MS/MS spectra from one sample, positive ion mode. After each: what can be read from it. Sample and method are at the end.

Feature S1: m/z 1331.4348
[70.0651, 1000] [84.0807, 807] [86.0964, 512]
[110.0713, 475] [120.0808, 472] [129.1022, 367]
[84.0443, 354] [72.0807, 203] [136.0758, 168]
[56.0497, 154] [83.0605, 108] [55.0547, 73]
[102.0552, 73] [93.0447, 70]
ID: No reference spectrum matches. Formula: undetermined. Fragments with one fitting formula: 136.0758 C8H10NO+, 110.0713 C5H8N3+, 102.0552 C4H8NO2+, 93.0447 C5H5N2+, 86.0964 C5H12N+, 84.0807 C5H10N+, 84.0443 C4H6NO+, 83.0605 C4H7N2+, 72.0807 C4H10N+, 70.0651 C4H8N+, 56.0497 C3H6N+, 55.0547 C4H7+. Often a marker: 136.0758 (tyrosine immonium), 110.0713 (histidine immonium), 86.0964 (leucine or isoleucine immonium); isomers are possible. RT 291 s.

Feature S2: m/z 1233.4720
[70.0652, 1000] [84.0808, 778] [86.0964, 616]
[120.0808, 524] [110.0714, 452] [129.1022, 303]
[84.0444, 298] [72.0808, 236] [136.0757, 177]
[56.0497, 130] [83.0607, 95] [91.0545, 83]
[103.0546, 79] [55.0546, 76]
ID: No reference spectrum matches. Formula: undetermined. Fragments with one fitting formula: 136.0757 C8H10NO+, 110.0714 C5H8N3+, 103.0546 C8H7+, 91.0545 C7H7+, 86.0964 C5H12N+, 84.0808 C5H10N+, 84.0444 C4H6NO+, 83.0607 C4H7N2+, 72.0808 C4H10N+, 70.0652 C4H8N+, 56.0497 C3H6N+, 55.0546 C4H7+. Often a marker: 136.0757 (tyrosine immonium), 110.0714 (histidine immonium), 86.0964 (leucine or isoleucine immonium); isomers are possible. RT 292 s.

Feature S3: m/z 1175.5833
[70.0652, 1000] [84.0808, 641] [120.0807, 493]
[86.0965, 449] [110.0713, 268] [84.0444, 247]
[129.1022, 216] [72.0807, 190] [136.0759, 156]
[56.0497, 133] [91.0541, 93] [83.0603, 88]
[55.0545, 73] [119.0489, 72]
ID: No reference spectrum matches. Formula: undetermined. Fragments with one fitting formula: 136.0759 C8H10NO+, 110.0713 C5H8N3+, 91.0541 C7H7+, 86.0965 C5H12N+, 84.0808 C5H10N+, 84.0444 C4H6NO+, 83.0603 C4H7N2+, 72.0807 C4H10N+, 70.0652 C4H8N+, 56.0497 C3H6N+, 55.0545 C4H7+. Often a marker: 136.0759 (tyrosine immonium), 110.0713 (histidine immonium), 86.0965 (leucine or isoleucine immonium); isomers are possible. RT 291 s.

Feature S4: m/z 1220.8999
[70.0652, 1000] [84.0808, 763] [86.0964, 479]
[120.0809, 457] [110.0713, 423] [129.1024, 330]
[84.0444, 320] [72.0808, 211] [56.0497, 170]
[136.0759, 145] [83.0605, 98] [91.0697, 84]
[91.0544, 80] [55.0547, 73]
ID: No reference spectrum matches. Formula: undetermined. Fragments with one fitting formula: 136.0759 C8H10NO+, 110.0713 C5H8N3+, 91.0544 C7H7+, 86.0964 C5H12N+, 84.0808 C5H10N+, 84.0444 C4H6NO+, 83.0605 C4H7N2+, 72.0808 C4H10N+, 70.0652 C4H8N+, 56.0497 C3H6N+, 55.0547 C4H7+. Often a marker: 110.0713 (histidine immonium), 86.0964 (leucine or isoleucine immonium), 84.0808 (lysine or pipecolate immonium); isomers are possible. RT 290 s.

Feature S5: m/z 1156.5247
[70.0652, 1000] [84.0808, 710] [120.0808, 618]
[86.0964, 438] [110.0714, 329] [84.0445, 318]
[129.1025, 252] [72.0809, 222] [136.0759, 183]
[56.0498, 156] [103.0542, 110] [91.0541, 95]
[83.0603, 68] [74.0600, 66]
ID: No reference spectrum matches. Formula: undetermined. Fragments with one fitting formula: 136.0759 C8H10NO+, 110.0714 C5H8N3+, 103.0542 C8H7+, 91.0541 C7H7+, 86.0964 C5H12N+, 84.0808 C5H10N+, 84.0445 C4H6NO+, 83.0603 C4H7N2+, 74.0600 C3H8NO+, 72.0809 C4H10N+, 70.0652 C4H8N+, 56.0498 C3H6N+. Often a marker: 136.0759 (tyrosine immonium), 110.0714 (histidine immonium), 86.0964 (leucine or isoleucine immonium); isomers are possible. RT 291 s.

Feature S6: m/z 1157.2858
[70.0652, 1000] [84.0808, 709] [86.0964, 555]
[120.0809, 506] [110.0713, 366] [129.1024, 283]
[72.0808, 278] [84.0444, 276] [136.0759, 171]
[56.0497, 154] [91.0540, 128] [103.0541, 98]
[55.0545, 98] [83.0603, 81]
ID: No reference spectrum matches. Formula: undetermined. Fragments with one fitting formula: 136.0759 C8H10NO+, 110.0713 C5H8N3+, 103.0541 C8H7+, 91.0540 C7H7+, 86.0964 C5H12N+, 84.0808 C5H10N+, 84.0444 C4H6NO+, 83.0603 C4H7N2+, 72.0808 C4H10N+, 70.0652 C4H8N+, 56.0497 C3H6N+, 55.0545 C4H7+. Often a marker: 136.0759 (tyrosine immonium), 110.0713 (histidine immonium), 86.0964 (leucine or isoleucine immonium); isomers are possible. RT 291 s.

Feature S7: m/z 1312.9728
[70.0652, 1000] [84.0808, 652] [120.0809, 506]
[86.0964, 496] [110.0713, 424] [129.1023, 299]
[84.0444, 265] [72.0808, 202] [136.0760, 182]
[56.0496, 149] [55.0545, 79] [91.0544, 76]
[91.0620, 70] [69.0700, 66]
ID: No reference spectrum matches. Formula: undetermined. Fragments with one fitting formula: 136.0760 C8H10NO+, 110.0713 C5H8N3+, 91.0544 C7H7+, 86.0964 C5H12N+, 84.0808 C5H10N+, 84.0444 C4H6NO+, 72.0808 C4H10N+, 70.0652 C4H8N+, 69.0700 C5H9+, 56.0496 C3H6N+, 55.0545 C4H7+. Often a marker: 136.0760 (tyrosine immonium), 110.0713 (histidine immonium), 86.0964 (leucine or isoleucine immonium); isomers are possible. RT 292 s.

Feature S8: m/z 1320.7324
[70.0652, 1000][C4H8N+] [84.0808, 783][C5H10N+] [86.0964, 517][C5H12N+]
[120.0809, 476] [110.0714, 435][C5H8N3+] [84.0444, 326][C4H6NO+]
[129.1022, 270] [72.0808, 180][C4H10N+] [56.0498, 166][C3H6N+]
[136.0759, 153][C8H10NO+] [91.0543, 104][C7H7+] [83.0604, 90][C4H7N2+]
[103.0544, 71][C8H7+] [93.0448, 63][C5H5N2+]
ID: Best ion formula, uncertain: C66H99N13NaO14+. This ion alone may not settle the call. RT 292 s.

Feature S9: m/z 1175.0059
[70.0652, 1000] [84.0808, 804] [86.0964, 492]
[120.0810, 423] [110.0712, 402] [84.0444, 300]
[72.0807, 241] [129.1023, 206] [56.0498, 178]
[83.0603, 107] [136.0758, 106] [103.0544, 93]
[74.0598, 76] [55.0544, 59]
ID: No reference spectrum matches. Formula: undetermined. Fragments with one fitting formula: 136.0758 C8H10NO+, 110.0712 C5H8N3+, 103.0544 C8H7+, 86.0964 C5H12N+, 84.0808 C5H10N+, 84.0444 C4H6NO+, 83.0603 C4H7N2+, 74.0598 C3H8NO+, 72.0807 C4H10N+, 70.0652 C4H8N+, 56.0498 C3H6N+, 55.0544 C4H7+. Often a marker: 110.0712 (histidine immonium), 86.0964 (leucine or isoleucine immonium), 84.0808 (lysine or pipecolate immonium); isomers are possible. RT 292 s.

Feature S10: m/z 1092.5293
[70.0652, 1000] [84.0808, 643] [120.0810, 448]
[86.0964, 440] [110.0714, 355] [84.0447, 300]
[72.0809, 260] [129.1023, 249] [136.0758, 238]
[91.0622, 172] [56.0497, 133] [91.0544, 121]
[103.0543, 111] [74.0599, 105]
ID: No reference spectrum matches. Formula: undetermined. Fragments with one fitting formula: 136.0758 C8H10NO+, 110.0714 C5H8N3+, 103.0543 C8H7+, 91.0544 C7H7+, 86.0964 C5H12N+, 84.0808 C5H10N+, 84.0447 C4H6NO+, 74.0599 C3H8NO+, 72.0809 C4H10N+, 70.0652 C4H8N+, 56.0497 C3H6N+. Often a marker: 136.0758 (tyrosine immonium), 110.0714 (histidine immonium), 86.0964 (leucine or isoleucine immonium); isomers are possible. RT 290 s.

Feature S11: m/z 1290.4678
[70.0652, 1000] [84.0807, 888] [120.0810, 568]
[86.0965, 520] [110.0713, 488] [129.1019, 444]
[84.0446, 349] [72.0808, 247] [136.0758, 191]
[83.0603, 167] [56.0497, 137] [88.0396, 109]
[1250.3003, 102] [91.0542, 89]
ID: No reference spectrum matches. Formula: undetermined. Fragments with one fitting formula: 136.0758 C8H10NO+, 110.0713 C5H8N3+, 91.0542 C7H7+, 88.0396 C3H6NO2+, 86.0965 C5H12N+, 84.0807 C5H10N+, 84.0446 C4H6NO+, 83.0603 C4H7N2+, 72.0808 C4H10N+, 70.0652 C4H8N+, 56.0497 C3H6N+. Often a marker: 136.0758 (tyrosine immonium), 110.0713 (histidine immonium), 86.0965 (leucine or isoleucine immonium); isomers are possible. RT 290 s.

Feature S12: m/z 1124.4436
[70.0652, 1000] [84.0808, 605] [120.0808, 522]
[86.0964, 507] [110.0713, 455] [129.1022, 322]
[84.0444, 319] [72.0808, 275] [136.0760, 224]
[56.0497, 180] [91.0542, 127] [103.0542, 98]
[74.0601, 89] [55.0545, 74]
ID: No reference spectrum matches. Formula: undetermined. Fragments with one fitting formula: 136.0760 C8H10NO+, 110.0713 C5H8N3+, 103.0542 C8H7+, 91.0542 C7H7+, 86.0964 C5H12N+, 84.0808 C5H10N+, 84.0444 C4H6NO+, 74.0601 C3H8NO+, 72.0808 C4H10N+, 70.0652 C4H8N+, 56.0497 C3H6N+, 55.0545 C4H7+. Often a marker: 136.0760 (tyrosine immonium), 110.0713 (histidine immonium), 86.0964 (leucine or isoleucine immonium); isomers are possible. RT 291 s.

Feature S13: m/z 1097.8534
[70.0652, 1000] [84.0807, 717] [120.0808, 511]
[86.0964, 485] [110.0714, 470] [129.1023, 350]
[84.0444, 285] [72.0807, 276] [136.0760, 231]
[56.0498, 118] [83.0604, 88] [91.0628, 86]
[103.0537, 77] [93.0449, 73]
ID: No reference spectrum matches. Formula: undetermined. Fragments with one fitting formula: 136.0760 C8H10NO+, 110.0714 C5H8N3+, 103.0537 C8H7+, 93.0449 C5H5N2+, 86.0964 C5H12N+, 84.0807 C5H10N+, 84.0444 C4H6NO+, 83.0604 C4H7N2+, 72.0807 C4H10N+, 70.0652 C4H8N+, 56.0498 C3H6N+. Often a marker: 136.0760 (tyrosine immonium), 110.0714 (histidine immonium), 86.0964 (leucine or isoleucine immonium); isomers are possible. RT 290 s.

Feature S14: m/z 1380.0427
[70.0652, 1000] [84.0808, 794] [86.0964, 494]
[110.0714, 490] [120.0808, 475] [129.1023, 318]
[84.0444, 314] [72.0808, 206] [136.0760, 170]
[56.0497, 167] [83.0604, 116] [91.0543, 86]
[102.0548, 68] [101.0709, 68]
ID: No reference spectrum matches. Formula: undetermined. Fragments with one fitting formula: 136.0760 C8H10NO+, 110.0714 C5H8N3+, 102.0548 C4H8NO2+, 101.0709 C4H9N2O+, 91.0543 C7H7+, 86.0964 C5H12N+, 84.0808 C5H10N+, 84.0444 C4H6NO+, 83.0604 C4H7N2+, 72.0808 C4H10N+, 70.0652 C4H8N+, 56.0497 C3H6N+. Often a marker: 136.0760 (tyrosine immonium), 110.0714 (histidine immonium), 86.0964 (leucine or isoleucine immonium); isomers are possible. RT 292 s.

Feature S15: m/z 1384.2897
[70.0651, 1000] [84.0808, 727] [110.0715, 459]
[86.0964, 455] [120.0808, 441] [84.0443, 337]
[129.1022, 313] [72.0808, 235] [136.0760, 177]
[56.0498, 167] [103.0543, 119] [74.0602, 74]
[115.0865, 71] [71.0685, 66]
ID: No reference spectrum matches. Formula: undetermined. Fragments with one fitting formula: 136.0760 C8H10NO+, 115.0865 C5H11N2O+, 110.0715 C5H8N3+, 103.0543 C8H7+, 86.0964 C5H12N+, 84.0808 C5H10N+, 84.0443 C4H6NO+, 74.0602 C3H8NO+, 72.0808 C4H10N+, 70.0651 C4H8N+, 56.0498 C3H6N+. Often a marker: 136.0760 (tyrosine immonium), 110.0715 (histidine immonium), 86.0964 (leucine or isoleucine immonium); isomers are possible. RT 290 s.

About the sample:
Sample origin: Mus musculus
MS platform: Q Exactive
Study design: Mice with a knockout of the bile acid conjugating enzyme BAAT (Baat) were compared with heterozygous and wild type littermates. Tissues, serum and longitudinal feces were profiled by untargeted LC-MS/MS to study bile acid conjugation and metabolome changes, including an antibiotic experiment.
Material: liver
Extract: 70% methanol
Title: BAAT knockout mouse metabolome
Keywords: Mouse, bile acid, BAAT
